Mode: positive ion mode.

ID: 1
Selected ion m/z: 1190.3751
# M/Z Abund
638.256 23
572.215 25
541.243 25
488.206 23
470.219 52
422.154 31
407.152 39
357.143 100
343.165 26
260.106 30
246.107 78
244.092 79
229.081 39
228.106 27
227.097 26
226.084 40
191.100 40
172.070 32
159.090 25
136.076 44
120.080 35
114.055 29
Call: Small ions: 172.070 C6H10N3O3+, 136.076 C8H10NO+, 114.055 C5H8NO2+. It comes off at 432 s.

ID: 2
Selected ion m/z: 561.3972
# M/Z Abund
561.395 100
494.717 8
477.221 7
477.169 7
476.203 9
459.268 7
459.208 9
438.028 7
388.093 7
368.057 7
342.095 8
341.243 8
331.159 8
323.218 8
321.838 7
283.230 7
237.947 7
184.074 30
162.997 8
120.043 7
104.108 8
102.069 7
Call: Small ions: 104.108 C5H14NO+. It comes off at 566 s.

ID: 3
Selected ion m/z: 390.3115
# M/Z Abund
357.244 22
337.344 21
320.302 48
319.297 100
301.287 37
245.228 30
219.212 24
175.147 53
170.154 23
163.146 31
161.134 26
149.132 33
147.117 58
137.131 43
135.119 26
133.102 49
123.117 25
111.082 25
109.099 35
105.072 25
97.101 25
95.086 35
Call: Tentative formulas, best first: C23H40N3O2+ (59% of fragment height). Small ions: 149.132 C11H17+, 147.117 C11H15+, 133.102 C10H13+, 123.117 C9H15+, 97.101 C7H13+, 95.086 C7H11+. It comes off at 635 s.

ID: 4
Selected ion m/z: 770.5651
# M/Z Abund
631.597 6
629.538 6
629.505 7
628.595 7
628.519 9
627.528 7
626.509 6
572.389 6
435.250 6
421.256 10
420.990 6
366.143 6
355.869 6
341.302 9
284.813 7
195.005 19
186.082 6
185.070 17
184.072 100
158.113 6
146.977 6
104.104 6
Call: Tentative composition C43H81NO8P+. Class: Glycerophospholipids. (p = 0.74). It comes off at 795 s.
Peak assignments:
  m/z 629.505 C40H70O3P+
  m/z 435.250 C21H40O7P+
  m/z 341.302 C21H41O3+
  m/z 195.005 C5H8O6P+
  m/z 184.072 C5H15NO4P+

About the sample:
Organism: Homo sapiens
Mass spectrometer: maXis
Sample: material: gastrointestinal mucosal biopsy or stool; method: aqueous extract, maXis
Title: Human dataset
